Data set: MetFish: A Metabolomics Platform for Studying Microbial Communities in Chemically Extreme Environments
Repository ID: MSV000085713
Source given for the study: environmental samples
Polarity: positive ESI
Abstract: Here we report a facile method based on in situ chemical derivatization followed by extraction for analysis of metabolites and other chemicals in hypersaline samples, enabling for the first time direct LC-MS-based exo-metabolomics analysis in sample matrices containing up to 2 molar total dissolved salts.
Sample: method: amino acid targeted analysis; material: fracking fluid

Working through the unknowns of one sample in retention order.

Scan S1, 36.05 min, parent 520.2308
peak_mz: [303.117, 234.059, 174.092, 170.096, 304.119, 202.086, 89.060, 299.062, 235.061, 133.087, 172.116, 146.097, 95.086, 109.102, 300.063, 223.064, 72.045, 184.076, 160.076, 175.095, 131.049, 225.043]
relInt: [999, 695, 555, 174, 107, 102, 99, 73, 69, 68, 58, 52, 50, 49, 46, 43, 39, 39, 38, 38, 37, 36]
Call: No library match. No formula scored well. By mass alone: 146.097 C10H12N+, 133.087 C6H13O3+, 95.086 C7H11+, 89.060 C4H9O2+.

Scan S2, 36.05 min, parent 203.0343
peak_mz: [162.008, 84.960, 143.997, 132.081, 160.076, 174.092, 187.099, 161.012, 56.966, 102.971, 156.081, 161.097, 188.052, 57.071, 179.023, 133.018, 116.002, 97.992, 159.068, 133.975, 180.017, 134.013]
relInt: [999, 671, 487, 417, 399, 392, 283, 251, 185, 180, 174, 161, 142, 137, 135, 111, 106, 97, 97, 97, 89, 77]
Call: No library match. No formula scored well.

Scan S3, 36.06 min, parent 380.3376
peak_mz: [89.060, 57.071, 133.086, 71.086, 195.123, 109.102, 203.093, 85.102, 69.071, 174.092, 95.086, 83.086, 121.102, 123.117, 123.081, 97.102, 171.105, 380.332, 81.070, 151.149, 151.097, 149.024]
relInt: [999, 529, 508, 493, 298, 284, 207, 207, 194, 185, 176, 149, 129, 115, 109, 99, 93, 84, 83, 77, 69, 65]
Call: [M+NH4]+ of C20H42O5; a weak lead is 3,6,9,12-Tetraoxatetracosan-1-ol, CCCCCCCCCCCCOCCOCCOCCOCCO or something close to it. Class: Organooxygen compounds.
Annotated peaks: 195.123 C8H19O5+; 151.149 C11H19+; 151.097 C6H15O4+; 123.117 C9H15+; 123.081 C8H11O+; 121.102 C9H13+; 109.102 C8H13+; 97.102 C7H13+; 95.086 C7H11+; 85.102 C6H13+; 83.086 C6H11+; 81.070 C6H9+; 71.086 C5H11+; 69.071 C5H9+; 57.071 C4H9+
Ranked candidates for C20H42O5 [M+NH4]+: 3,6,9,12-Tetraoxatetracosan-1-ol, CCCCCCCCCCCCOCCOCCOCCOCCO, p=55%; 2-[2-[2-[2-(5-methylundecoxy)ethoxy]ethoxy]ethoxy]ethanol, CCCCCCC(C)CCCCOCCOCCOCCOCCO, p=3%; not listed, p=42%

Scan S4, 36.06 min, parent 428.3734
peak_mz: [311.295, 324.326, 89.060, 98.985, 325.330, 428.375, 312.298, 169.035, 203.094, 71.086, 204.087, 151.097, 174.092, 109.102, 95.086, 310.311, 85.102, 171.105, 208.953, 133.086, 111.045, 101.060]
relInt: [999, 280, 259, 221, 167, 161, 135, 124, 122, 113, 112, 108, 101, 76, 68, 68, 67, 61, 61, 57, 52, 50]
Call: Best ion formula, uncertain: C25H50NO4+.
Annotated peaks: 428.375 C25H50NO4+ (precursor); 324.326 C21H42NO+; 311.295 C20H39O2+; 310.311 C20H40NO+; 151.097 C6H15O4+; 111.045 C6H7O2+; 109.102 C8H13+; 101.060 C5H9O2+; 95.086 C7H11+; 85.102 C6H13+; 71.086 C5H11+

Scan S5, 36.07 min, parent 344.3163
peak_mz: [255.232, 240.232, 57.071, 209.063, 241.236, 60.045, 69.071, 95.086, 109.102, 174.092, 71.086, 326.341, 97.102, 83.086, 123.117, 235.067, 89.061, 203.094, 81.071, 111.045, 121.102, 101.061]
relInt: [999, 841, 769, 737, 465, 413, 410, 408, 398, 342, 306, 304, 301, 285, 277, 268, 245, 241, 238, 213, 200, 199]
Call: Best ion formula, uncertain: C20H42NO3+.
Annotated peaks: 123.117 C9H15+; 121.102 C9H13+; 111.045 C6H7O2+; 109.102 C8H13+; 101.061 C5H9O2+; 97.102 C7H13+; 95.086 C7H11+; 83.086 C6H11+; 81.071 C6H9+; 71.086 C5H11+; 69.071 C5H9+; 60.045 C2H6NO+; 57.071 C4H9+

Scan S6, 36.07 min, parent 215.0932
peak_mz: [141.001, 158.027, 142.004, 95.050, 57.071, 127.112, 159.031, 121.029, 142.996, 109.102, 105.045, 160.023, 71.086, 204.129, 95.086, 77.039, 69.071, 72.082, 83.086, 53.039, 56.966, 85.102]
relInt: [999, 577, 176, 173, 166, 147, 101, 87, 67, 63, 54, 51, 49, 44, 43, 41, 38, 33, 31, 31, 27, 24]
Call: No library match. No formula scored well. By mass alone: 127.112 C8H15O+, 109.102 C8H13+, 105.045 C6H5N2+, 95.050 C6H7O+, 57.071 C4H9+.

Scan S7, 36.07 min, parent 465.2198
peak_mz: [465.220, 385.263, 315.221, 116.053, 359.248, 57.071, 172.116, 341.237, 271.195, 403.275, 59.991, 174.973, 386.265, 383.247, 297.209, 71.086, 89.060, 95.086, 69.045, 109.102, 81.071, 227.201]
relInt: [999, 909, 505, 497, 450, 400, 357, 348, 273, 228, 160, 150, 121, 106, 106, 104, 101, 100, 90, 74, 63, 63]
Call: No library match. No formula scored well. Losses from the precursor: SO3 to 385.263. By mass alone: 109.102 C8H13+, 95.086 C7H11+, 89.060 C4H9O2+, 81.071 C6H9+, 71.086 C5H11+, 69.045 C3H5N2+, 57.071 C4H9+.

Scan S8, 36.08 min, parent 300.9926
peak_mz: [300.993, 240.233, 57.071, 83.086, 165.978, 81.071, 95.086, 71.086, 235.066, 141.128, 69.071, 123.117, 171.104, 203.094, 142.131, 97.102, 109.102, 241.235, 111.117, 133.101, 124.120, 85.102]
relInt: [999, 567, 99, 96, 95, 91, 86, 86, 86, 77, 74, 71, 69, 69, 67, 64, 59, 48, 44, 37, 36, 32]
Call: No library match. No formula scored well. By mass alone: 97.102 C7H13+, 95.086 C7H11+, 85.102 C6H13+, 83.086 C6H11+, 81.071 C6H9+, 71.086 C5H11+, 69.071 C5H9+, 57.071 C4H9+.

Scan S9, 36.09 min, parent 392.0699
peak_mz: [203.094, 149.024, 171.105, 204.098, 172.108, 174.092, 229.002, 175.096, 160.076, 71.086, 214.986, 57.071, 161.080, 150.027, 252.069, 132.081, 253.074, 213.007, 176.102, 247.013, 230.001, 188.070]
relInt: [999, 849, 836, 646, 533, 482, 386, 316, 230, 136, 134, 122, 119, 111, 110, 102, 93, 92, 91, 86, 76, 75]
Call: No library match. No formula scored well. By mass alone: 132.081 C9H10N+, 71.086 C5H11+, 57.071 C4H9+.

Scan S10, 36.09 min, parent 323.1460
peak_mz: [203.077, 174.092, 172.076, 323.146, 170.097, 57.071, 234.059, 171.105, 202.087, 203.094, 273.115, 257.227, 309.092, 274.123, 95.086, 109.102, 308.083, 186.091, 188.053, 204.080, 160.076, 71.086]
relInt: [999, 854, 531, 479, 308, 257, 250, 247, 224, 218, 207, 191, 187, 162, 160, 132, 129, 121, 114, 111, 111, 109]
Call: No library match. No formula scored well. By mass alone: 109.102 C8H13+, 95.086 C7H11+, 71.086 C5H11+, 57.071 C4H9+.

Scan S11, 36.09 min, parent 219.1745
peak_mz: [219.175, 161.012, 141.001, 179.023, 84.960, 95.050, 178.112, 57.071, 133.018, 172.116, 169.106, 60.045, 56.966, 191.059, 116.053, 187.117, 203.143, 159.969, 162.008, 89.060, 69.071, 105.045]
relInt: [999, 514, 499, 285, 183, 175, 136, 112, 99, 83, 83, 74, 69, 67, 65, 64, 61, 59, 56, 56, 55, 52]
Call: Best ion formula, uncertain: C15H23O+.

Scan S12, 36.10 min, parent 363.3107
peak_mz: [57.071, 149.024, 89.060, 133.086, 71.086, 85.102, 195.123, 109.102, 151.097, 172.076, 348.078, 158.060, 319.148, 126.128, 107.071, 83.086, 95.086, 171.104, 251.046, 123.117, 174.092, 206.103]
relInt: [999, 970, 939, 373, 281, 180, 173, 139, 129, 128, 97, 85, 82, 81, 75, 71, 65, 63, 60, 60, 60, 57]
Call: [M+H]+ of C20H42O5; probably 3,6,9,12-Tetraoxatetracosan-1-ol, CCCCCCCCCCCCOCCOCCOCCOCCO or a near isomer. Class: Organooxygen compounds.
Annotated peaks: 195.123 C8H19O5+; 151.097 C6H15O4+; 123.117 C9H15+; 109.102 C8H13+; 107.071 C4H11O3+; 95.086 C7H11+; 85.102 C6H13+; 83.086 C6H11+; 71.086 C5H11+; 57.071 C4H9+
Ranked candidates for C20H42O5 [M+H]+: 3,6,9,12-Tetraoxatetracosan-1-ol, CCCCCCCCCCCCOCCOCCOCCOCCO, p=18%; not listed, p=82%

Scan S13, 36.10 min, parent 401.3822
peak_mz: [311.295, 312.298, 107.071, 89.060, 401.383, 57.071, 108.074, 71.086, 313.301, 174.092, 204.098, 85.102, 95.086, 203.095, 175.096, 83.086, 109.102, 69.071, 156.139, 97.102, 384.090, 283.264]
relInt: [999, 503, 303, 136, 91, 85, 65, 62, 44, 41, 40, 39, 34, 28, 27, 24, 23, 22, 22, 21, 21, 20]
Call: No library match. No formula scored well. By mass alone: 107.071 C4H11O3+, 89.060 C4H9O2+, 71.086 C5H11+, 57.071 C4H9+.

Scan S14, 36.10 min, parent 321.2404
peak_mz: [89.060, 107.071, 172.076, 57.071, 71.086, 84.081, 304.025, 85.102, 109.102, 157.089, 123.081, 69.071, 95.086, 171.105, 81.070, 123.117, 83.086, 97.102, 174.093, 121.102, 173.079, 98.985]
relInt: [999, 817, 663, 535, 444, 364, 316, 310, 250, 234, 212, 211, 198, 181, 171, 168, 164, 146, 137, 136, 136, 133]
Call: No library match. No formula scored well. By mass alone: 123.117 C9H15+, 121.102 C9H13+, 109.102 C8H13+, 107.071 C4H11O3+, 97.102 C7H13+, 95.086 C7H11+, 89.060 C4H9O2+, 85.102 C6H13+, 84.081 C5H10N+, 83.086 C6H11+, 81.070 C6H9+, 71.086 C5H11+, 69.071 C5H9+, 57.071 C4H9+. Possible markers: 89.060 (polyethylene glycol unit), 84.081 (lysine or pipecolate immonium).

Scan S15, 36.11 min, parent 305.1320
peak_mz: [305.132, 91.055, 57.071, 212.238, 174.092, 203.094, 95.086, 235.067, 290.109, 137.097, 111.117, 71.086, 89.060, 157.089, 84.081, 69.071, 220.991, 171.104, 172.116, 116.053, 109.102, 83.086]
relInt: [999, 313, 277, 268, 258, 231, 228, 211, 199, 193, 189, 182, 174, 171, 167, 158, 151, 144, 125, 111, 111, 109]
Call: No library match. No formula scored well. By mass alone: 137.097 C9H13O+, 111.117 C8H15+, 109.102 C8H13+, 95.086 C7H11+, 91.055 C7H7+, 89.060 C4H9O2+, 84.081 C5H10N+, 83.086 C6H11+, 71.086 C5H11+, 69.071 C5H9+, 57.071 C4H9+. Possible markers: 91.055 (benzyl or tropylium), 89.060 (polyethylene glycol unit), 84.081 (lysine or pipecolate immonium).
